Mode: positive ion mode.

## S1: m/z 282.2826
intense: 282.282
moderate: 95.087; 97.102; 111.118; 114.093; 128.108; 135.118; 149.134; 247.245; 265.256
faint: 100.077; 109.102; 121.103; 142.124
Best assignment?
Tentatively the lipid FA 18:1 amide (C18H35NO, [M+H]+). Retention 82.8 min.
Peak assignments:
  95.087 = C7H11+
  97.102 = C7H13+
  100.077 = C5H10NO+
  109.102 = C8H13+
  111.118 = C8H15+
  114.093 = C6H12NO+
  121.103 = C9H13+
  128.108 = C7H14NO+
  135.118 = C10H15+
  142.124 = C8H16NO+
  149.134 = C11H17+
  247.245 = C18H31+ loss of H2O + NH3
  265.256 = C18H33O+ loss of NH3
  282.282 = C18H36NO+ (precursor)

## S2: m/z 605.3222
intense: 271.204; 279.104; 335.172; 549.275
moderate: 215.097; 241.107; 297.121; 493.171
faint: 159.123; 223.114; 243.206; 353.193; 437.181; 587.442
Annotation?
[M+H]+ of C33H50O6P2, probably Bis (2,4-di-tert-butylphenyl) pentaerythritol diphosphite, CC(C)(C)c1ccc(OP2OCC3(CO2)COP(Oc2ccc(C(C)(C)C)cc2C(C)(C)C)OC3)c(C(C)(C)C)c1. Likely class: Benzene and substituted derivatives. A better scan would help confirm this. Retention 81.3 min.
Peak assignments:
  215.097 = C7H21O3P2+
  241.107 = C19H13+
Ranked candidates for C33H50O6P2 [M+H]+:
  0.73 Bis (2,4-di-tert-butylphenyl) pentaerythritol diphosphite, CC(C)(C)c1ccc(OP2OCC3(CO2)COP(Oc2ccc(C(C)(C)C)cc2C(C)(C)C)OC3)c(C(C)(C)C)c1
  0.27 none of these

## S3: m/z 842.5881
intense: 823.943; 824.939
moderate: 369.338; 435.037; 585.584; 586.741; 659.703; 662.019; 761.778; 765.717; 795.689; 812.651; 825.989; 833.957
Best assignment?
Tentative composition C50H76N5O6+. This ion alone may not settle the call. Retention 83.1 min.

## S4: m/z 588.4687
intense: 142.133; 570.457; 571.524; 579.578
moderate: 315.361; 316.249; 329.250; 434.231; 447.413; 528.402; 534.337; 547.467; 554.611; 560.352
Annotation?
Tentative composition C36H62NO5+. A better scan would help confirm this. Retention 81.5 min.

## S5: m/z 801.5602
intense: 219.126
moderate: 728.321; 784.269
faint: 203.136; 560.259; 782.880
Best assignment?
[M+NH4]+ of C48H69N3O6; best candidate, uncertain: Irganox 3114, CC(C)(C)c1cc(Cn2c(=O)n(Cc3cc(C(C)(C)C)c(O)c(C(C)(C)C)c3)c(=O)n(Cc3cc(C(C)(C)C)c(O)c(C(C)(C)C)c3)c2=O)cc(C(C)(C)C)c1O. A better scan would help confirm this. Retention 80.5 min.
Ranked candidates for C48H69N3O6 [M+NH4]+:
  0.62 Irganox 3114, CC(C)(C)c1cc(Cn2c(=O)n(Cc3cc(C(C)(C)C)c(O)c(C(C)(C)C)c3)c(=O)n(Cc3cc(C(C)(C)C)c(O)c(C(C)(C)C)c3)c2=O)cc(C(C)(C)C)c1O
  0.38 none of these

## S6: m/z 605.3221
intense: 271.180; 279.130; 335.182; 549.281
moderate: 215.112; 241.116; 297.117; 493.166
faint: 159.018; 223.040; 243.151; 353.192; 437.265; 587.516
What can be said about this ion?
[M+H]+ of C33H50O6P2, probably Bis (2,4-di-tert-butylphenyl) pentaerythritol diphosphite, CC(C)(C)c1ccc(OP2OCC3(CO2)COP(Oc2ccc(C(C)(C)C)cc2C(C)(C)C)OC3)c(C(C)(C)C)c1. Likely class: Benzene and substituted derivatives. A better scan would help confirm this. Retention 83.5 min.
Ranked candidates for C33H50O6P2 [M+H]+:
  0.73 Bis (2,4-di-tert-butylphenyl) pentaerythritol diphosphite, CC(C)(C)c1ccc(OP2OCC3(CO2)COP(Oc2ccc(C(C)(C)C)cc2C(C)(C)C)OC3)c(C(C)(C)C)c1
  0.27 none of these

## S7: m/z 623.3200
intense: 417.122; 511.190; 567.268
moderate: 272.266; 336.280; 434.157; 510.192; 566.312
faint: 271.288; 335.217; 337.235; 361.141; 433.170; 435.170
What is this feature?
Tentative composition C33H51O7P2+. What was isolated is the M+2 isotope of that ion. Retention 80.1 min.

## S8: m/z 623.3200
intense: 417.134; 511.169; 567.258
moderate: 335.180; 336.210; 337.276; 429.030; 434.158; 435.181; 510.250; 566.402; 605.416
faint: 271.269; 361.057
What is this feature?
Tentative composition C33H51O7P2+. What was isolated is the M+2 isotope of that ion. Retention 83.4 min.

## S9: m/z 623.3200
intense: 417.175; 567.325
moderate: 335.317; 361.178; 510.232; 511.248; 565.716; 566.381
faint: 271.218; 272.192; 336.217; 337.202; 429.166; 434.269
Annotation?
Tentative composition C33H51O7P2+. What was isolated is the M+2 isotope of that ion. Retention 82.3 min.

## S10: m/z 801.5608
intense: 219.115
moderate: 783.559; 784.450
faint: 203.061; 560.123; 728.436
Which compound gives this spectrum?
[M+NH4]+ of C48H69N3O6; best candidate, uncertain: Irganox 3114, CC(C)(C)c1cc(Cn2c(=O)n(Cc3cc(C(C)(C)C)c(O)c(C(C)(C)C)c3)c(=O)n(Cc3cc(C(C)(C)C)c(O)c(C(C)(C)C)c3)c2=O)cc(C(C)(C)C)c1O. A better scan would help confirm this. Retention 84.9 min.
Peak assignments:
  219.115 = C12H15N2O2+
  783.559 = C48H71N4O5+ loss of H2O
Ranked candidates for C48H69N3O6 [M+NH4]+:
  0.57 Irganox 3114, CC(C)(C)c1cc(Cn2c(=O)n(Cc3cc(C(C)(C)C)c(O)c(C(C)(C)C)c3)c(=O)n(Cc3cc(C(C)(C)C)c(O)c(C(C)(C)C)c3)c2=O)cc(C(C)(C)C)c1O
  0.43 none of these

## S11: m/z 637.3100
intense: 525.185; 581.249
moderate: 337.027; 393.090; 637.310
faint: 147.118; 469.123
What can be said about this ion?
Neutral losses: C4H8 to 581.249. Tentative formulas, best first: C29H49O15+ (100% of fragment height). Retention 80.8 min.

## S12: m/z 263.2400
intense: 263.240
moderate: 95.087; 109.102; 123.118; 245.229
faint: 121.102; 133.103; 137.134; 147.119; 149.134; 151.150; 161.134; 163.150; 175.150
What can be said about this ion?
Likely formula C18H32O2 ([M+H-H2O]+, ion C18H31O+). Likely class: Fatty Acyls. Retention 81.3 min.
Peak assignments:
  95.087 = C7H11+
  109.102 = C8H13+
  121.102 = C9H13+
  123.118 = C9H15+
  133.103 = C10H13+
  137.134 = C10H17+
  147.119 = C11H15+
  149.134 = C11H17+
  151.150 = C11H19+
  161.134 = C12H17+
  163.150 = C12H19+
  175.150 = C13H19+ loss of C5H12O
  245.229 = C18H29+ loss of H2O
  263.240 = C18H31O+ (precursor)

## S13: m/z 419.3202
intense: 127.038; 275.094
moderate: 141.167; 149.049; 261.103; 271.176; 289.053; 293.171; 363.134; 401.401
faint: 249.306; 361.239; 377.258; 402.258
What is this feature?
Tentative composition C26H43O4+. A better scan would help confirm this. Some main peaks are unassigned, so the spectrum may be mixed. Retention 84.9 min.

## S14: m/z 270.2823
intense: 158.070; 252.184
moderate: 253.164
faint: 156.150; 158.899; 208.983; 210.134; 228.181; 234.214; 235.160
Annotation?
Tentative composition C17H36NO+. A better scan would help confirm this. Some main peaks are unassigned, so the spectrum may be mixed. Retention 83.3 min.

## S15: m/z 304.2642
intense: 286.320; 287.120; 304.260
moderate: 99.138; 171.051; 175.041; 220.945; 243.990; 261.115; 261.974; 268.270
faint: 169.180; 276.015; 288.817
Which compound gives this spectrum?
Ion formula C18H35NNaO+; adduct and structure open. This ion alone may not settle the call. Some main peaks are unassigned, so the spectrum may be mixed. Retention 81.1 min.

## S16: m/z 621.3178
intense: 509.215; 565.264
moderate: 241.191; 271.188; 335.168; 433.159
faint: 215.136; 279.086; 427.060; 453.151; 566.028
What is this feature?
Ion formula C33H51O7P2+; adduct and structure open. A better scan would help confirm this. Retention 82.8 min.

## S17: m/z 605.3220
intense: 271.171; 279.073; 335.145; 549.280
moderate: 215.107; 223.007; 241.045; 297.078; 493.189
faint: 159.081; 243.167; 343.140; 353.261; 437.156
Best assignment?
Ion formula C33H51O6P2+; adduct and structure open. A better scan would help confirm this. Some main peaks are unassigned, so the spectrum may be mixed. Retention 84.6 min.

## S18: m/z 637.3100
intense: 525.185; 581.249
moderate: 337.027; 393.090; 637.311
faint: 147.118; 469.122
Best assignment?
Neutral losses: C4H8 to 581.249. Tentative formulas, best first: C29H49O15+ (100% of fragment height). Retention 83.0 min.

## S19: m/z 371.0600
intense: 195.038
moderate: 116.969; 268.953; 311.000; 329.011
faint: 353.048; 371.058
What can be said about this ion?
Tentative formulas, best first: C10H15N2O13+ (83% of fragment height). Retention 80.2 min.

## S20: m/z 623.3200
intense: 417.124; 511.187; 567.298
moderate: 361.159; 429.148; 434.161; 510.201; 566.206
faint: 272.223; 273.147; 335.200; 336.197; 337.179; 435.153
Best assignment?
Tentative composition C33H51O7P2+. What was isolated is the M+2 isotope of that ion. Retention 81.2 min.

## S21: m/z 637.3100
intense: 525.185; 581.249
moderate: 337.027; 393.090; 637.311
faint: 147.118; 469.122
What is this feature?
Neutral losses: C4H8 to 581.249. Tentative formulas, best first: C29H49O15+ (100% of fragment height). Retention 81.9 min.

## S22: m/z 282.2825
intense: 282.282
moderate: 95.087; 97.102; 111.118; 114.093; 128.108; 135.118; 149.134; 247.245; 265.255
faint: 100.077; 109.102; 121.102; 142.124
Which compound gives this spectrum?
Tentatively the lipid FA 18:1 amide (C18H35NO, [M+H]+). Retention 83.9 min.
Peak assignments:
  95.087 = C7H11+
  97.102 = C7H13+
  100.077 = C5H10NO+
  109.102 = C8H13+
  111.118 = C8H15+
  114.093 = C6H12NO+
  121.102 = C9H13+
  128.108 = C7H14NO+
  135.118 = C10H15+
  142.124 = C8H16NO+
  149.134 = C11H17+
  247.245 = C18H31+ loss of H2O + NH3
  265.255 = C18H33O+ loss of NH3
  282.282 = C18H36NO+ (precursor)

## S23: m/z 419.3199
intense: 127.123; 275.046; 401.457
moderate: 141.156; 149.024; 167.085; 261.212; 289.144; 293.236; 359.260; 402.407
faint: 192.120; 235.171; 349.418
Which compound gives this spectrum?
Tentative composition C26H43O4+. A better scan would help confirm this. Some main peaks are unassigned, so the spectrum may be mixed. Retention 79.9 min.

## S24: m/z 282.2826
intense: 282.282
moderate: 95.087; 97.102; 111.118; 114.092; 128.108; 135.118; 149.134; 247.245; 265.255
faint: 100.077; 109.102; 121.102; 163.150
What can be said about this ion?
Tentatively the lipid FA 18:1 amide (C18H35NO, [M+H]+). Retention 81.7 min.
Peak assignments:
  95.087 = C7H11+
  97.102 = C7H13+
  100.077 = C5H10NO+
  109.102 = C8H13+
  111.118 = C8H15+
  114.092 = C6H12NO+
  121.102 = C9H13+
  128.108 = C7H14NO+
  135.118 = C10H15+
  149.134 = C11H17+
  247.245 = C18H31+ loss of H2O + NH3
  265.255 = C18H33O+ loss of NH3
  282.282 = C18H36NO+ (precursor)

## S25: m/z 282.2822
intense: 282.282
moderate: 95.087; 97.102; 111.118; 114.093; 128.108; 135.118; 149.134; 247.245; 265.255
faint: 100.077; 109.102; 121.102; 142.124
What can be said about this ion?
Tentatively the lipid FA 18:1 amide (C18H35NO, [M+H]+). Retention 80.6 min.
Peak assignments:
  95.087 = C7H11+
  97.102 = C7H13+
  100.077 = C5H10NO+
  109.102 = C8H13+
  111.118 = C8H15+
  114.093 = C6H12NO+
  121.102 = C9H13+
  128.108 = C7H14NO+
  135.118 = C10H15+
  142.124 = C8H16NO+
  149.134 = C11H17+
  247.245 = C18H31+ loss of H2O + NH3
  265.255 = C18H33O+ loss of NH3
  282.282 = C18H36NO+ (precursor)

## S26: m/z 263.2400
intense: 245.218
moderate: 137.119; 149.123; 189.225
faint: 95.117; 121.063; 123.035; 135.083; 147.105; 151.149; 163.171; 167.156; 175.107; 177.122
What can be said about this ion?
Ion formula C18H31O+; adduct and structure open. A better scan would help confirm this. Some main peaks are unassigned, so the spectrum may be mixed. Retention 83.6 min.

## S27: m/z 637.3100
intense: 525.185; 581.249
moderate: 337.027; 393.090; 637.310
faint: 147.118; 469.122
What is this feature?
Neutral losses: C4H8 to 581.249. Tentative formulas, best first: C29H49O15+ (100% of fragment height). Retention 79.7 min.

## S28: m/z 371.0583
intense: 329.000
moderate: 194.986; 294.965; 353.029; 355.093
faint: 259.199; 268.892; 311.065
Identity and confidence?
Likely metal adduct ion. A better scan would help confirm this. Retention 83.5 min.

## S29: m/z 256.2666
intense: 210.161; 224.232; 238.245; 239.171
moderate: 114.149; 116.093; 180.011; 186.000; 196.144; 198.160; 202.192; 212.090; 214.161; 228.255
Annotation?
Tentative composition C16H34NO+. A better scan would help confirm this. Some main peaks are unassigned, so the spectrum may be mixed. Retention 83.2 min.

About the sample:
Organism: Mus musculus
MS platform: LTQ Orbitrap Velos
Study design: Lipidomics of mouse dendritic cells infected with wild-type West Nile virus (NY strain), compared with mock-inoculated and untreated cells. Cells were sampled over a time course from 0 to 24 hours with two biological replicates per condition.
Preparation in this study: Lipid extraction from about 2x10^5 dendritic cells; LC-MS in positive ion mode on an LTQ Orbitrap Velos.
Sample: treatment: West Nile virus wild type (WNV-NY); method: lipidomics, positive mode, LTQ Orbitrap Velos; material: dendritic cells; time: 4 h
Title: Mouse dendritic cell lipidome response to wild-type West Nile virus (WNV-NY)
Keywords: omics, proteomics, West Nile virus
Accession: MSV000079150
